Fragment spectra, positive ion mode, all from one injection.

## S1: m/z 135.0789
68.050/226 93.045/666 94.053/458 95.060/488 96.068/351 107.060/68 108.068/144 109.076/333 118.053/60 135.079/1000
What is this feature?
Precursor loses HCN to 108.068. Observed at 3.8 min.

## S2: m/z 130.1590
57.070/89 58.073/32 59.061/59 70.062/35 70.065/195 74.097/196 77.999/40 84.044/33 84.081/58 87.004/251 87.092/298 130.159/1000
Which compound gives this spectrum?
Composition C8H20N+; not identified further. Observed at 4.0 min.

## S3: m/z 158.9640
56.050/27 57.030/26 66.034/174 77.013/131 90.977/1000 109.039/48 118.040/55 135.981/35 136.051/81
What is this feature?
Reads as inorganic or metal-containing ion. A better scan would help confirm this. Estimated probability 0.78. Observed at 4.5 min.

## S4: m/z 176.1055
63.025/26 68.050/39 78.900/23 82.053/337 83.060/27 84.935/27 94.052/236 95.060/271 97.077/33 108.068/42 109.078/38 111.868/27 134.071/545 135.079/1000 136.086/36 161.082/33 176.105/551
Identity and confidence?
Unassigned. Observed at 4.1 min.

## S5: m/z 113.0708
54.034/117 [C3H4N+] 56.050/16 58.066/12 59.061/39 69.045/12 70.053/18 70.065/42 [C4H8N+] 71.061/88 [C3H7N2+] 72.081/55 83.060/1000 [C4H7N2+] 84.064/11 85.076/15 95.060/49 [C5H7N2+] 96.081/42 97.076/21 113.071/130 [C5H9N2O+ precursor]
Best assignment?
C5H9N2O+; most likely C5H8N2O as [M+H]+. No structure assigned. Estimated probability 0.76. Observed at 4.7 min.

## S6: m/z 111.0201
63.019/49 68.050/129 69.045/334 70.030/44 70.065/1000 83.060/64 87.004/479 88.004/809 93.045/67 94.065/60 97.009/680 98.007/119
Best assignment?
Unassigned. Observed at 3.8 min.

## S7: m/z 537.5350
71.889/38 89.889/40 116.037/42 159.069/45 281.294/254 [C18H37N2+] 282.278/1000 [C18H36NO+] 283.284/55 296.778/47 299.306/183 [C18H39N2O+]
What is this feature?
[M+H]+ of C34H68N2O2; a weak lead is N-[2-(hexadecanoylamino)ethyl]hexadecanamide, CCCCCCCCCCCCCCCC(=O)NCCNC(=O)CCCCCCCCCCCCCCC or something close to it. Likely class: Fatty Acyls. Estimated probability 0.67. Observed at 5.4 min.
Ranked candidates for C34H68N2O2 [M+H]+: N-[2-(hexadecanoylamino)ethyl]hexadecanamide, CCCCCCCCCCCCCCCC(=O)NCCNC(=O)CCCCCCCCCCCCCCC 0.67 | none of these 0.33

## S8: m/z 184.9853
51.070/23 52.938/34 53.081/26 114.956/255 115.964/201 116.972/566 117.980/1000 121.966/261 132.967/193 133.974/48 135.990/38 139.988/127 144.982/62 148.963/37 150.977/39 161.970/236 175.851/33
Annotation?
Reads as inorganic or metal-containing ion. Estimated probability 0.80. Observed at 5.3 min.

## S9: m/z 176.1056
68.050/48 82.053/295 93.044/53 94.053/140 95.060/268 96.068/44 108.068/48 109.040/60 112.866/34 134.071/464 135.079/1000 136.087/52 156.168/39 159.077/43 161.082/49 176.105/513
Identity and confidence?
No annotation. Observed at 4.8 min.

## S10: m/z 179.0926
51.924/46 68.961/49 95.060/254 [C5H7N2+] 97.076/46 [C5H9N2+] 105.907/46 116.872/43 137.082/1000 [C6H9N4+] 169.959/56 179.093/61 [C8H11N4O+ precursor]
Identity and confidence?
C8H11N4O+; most likely C8H10N4O as [M+H]+. No structure assigned. Estimated probability 0.87. Observed at 4.9 min.
Ranked candidates for C8H10N4O [M+H]+: Cc1nc(N)nc2c1CCC(=O)N2 0.08 | 1-(6,7-dihydro-5H-pyrazino[2,3-c]pyridazin-8-yl)ethanone, CC(=O)N1CCNc2ccnnc21 0.04 | none of these 0.88

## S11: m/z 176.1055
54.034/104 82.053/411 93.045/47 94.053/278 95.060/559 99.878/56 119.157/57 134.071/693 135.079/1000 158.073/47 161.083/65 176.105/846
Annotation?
No annotation. Observed at 5.3 min.

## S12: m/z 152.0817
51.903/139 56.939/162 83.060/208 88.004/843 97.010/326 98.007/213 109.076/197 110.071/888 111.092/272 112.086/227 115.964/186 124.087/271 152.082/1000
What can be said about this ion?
Composition C7H10N3O+; not identified further. A better scan would help confirm this. Observed at 4.6 min.

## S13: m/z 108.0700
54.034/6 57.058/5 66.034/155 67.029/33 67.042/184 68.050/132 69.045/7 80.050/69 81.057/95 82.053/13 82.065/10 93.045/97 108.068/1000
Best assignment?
Unknown. Observed at 3.8 min.

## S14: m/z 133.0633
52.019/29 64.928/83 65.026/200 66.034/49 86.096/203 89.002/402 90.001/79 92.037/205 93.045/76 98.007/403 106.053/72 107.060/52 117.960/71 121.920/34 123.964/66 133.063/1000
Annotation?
Precursor loses HCN to 106.053. Observed at 4.7 min.

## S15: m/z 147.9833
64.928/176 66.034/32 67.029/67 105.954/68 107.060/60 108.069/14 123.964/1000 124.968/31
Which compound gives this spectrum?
Reads as inorganic or metal-containing ion. Estimated probability 0.80. Observed at 3.9 min.

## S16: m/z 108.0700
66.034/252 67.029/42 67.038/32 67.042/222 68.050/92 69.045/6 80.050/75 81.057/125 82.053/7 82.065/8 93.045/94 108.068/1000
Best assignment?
Unknown. Observed at 5.5 min.

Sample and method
Mass spectrometer: Q Exactive
Study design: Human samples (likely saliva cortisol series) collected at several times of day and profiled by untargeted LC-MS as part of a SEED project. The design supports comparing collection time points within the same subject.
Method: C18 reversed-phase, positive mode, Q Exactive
Run type: blank
Title: SEED - - part 1 Jan 2018
Tags: SEED, Human
